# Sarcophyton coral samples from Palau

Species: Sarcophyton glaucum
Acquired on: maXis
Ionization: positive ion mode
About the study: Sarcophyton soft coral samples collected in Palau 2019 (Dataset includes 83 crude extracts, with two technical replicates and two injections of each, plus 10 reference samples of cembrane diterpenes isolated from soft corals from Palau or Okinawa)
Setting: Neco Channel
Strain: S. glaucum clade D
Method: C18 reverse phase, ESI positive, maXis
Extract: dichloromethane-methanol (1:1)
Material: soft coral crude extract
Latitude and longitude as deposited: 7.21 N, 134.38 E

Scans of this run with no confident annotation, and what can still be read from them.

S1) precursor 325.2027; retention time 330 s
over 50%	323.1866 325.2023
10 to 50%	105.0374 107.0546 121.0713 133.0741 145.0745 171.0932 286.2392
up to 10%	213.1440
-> No formula scored well. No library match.

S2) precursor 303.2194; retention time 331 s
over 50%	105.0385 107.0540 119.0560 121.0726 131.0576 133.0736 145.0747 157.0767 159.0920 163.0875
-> No formula scored well. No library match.

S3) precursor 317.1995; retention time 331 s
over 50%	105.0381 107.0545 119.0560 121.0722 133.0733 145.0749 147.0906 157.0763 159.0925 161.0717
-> No formula scored well. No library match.

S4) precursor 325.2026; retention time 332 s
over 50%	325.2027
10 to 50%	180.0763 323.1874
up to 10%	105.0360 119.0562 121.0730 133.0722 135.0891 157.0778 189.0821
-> Tentative composition C18H29O5+. Possibly formed in the source.

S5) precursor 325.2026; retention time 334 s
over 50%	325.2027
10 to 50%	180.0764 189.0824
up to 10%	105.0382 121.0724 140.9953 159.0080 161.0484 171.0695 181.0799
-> No formula scored well. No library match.

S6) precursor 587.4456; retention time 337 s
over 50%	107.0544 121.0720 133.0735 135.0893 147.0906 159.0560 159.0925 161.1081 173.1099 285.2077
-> No formula scored well. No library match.

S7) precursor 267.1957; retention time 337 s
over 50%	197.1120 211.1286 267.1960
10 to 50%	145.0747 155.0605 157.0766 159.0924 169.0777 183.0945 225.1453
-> No formula scored well. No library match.

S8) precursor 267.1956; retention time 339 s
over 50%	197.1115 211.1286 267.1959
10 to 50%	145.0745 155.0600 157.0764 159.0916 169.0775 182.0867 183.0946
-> No formula scored well. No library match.

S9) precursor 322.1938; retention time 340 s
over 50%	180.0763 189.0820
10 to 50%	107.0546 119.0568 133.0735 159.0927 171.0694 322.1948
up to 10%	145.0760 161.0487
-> By mass alone: 145.0760 C9H9N2+. No formula scored well. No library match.

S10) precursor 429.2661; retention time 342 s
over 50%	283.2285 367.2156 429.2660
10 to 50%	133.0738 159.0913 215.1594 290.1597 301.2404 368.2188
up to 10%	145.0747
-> No formula scored well. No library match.

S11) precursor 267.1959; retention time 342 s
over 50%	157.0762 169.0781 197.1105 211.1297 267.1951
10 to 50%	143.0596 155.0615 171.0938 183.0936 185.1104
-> No formula scored well. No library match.

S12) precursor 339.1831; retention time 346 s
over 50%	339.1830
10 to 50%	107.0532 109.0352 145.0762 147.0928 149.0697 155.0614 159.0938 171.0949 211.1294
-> By mass alone: 145.0762 C9H9N2+. No formula scored well. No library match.

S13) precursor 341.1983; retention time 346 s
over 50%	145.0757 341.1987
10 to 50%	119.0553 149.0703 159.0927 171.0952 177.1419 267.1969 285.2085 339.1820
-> Neutral losses: C2H2O3 to 267.1969. By mass alone: 145.0757 C9H9N2+. No formula scored well. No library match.

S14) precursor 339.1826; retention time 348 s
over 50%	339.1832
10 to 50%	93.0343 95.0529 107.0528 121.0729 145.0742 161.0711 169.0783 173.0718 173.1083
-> No formula scored well. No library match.

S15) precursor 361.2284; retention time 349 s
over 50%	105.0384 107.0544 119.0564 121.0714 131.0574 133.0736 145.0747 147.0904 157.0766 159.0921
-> No formula scored well. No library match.

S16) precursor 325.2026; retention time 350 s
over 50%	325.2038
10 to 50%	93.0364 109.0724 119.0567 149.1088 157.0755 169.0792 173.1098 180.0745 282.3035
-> No formula scored well. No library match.

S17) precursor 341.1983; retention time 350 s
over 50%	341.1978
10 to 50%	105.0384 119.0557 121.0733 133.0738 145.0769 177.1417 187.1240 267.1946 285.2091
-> No formula scored well. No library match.

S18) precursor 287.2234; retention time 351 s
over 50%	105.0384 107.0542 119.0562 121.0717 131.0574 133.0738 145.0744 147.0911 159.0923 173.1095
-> No formula scored well. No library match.

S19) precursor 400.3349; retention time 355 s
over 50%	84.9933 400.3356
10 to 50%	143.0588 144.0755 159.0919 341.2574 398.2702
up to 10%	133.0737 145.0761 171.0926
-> By mass alone: 145.0761 C9H9N2+. No formula scored well. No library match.

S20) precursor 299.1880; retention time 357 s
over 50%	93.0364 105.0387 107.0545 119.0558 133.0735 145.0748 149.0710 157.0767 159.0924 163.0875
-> No formula scored well. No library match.

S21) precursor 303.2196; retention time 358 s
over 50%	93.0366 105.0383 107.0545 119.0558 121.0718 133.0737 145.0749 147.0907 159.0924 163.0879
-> No formula scored well. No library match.

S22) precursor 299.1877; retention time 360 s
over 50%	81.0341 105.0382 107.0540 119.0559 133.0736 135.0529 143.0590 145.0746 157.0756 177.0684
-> No formula scored well. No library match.

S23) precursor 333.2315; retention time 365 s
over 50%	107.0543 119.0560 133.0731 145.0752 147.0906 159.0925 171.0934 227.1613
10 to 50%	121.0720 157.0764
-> No formula scored well. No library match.

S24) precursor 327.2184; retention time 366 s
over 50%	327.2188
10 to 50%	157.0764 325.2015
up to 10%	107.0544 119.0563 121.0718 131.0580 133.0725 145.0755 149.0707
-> By mass alone: 145.0755 C9H9N2+. No formula scored well. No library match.

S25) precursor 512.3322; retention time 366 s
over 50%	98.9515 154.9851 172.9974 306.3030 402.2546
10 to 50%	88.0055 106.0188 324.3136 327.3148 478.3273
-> No formula scored well. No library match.

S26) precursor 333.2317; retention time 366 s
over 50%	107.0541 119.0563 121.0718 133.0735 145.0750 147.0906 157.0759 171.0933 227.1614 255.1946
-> No formula scored well. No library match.

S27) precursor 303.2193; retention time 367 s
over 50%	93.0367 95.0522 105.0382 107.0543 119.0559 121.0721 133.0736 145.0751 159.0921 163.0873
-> No formula scored well. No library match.

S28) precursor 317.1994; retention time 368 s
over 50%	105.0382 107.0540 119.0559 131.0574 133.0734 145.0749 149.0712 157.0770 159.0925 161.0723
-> No formula scored well. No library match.

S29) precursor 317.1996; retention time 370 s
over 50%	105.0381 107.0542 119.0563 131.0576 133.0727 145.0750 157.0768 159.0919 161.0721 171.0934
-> No formula scored well. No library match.

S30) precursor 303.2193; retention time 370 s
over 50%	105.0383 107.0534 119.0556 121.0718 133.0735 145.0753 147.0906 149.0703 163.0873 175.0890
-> No formula scored well. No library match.
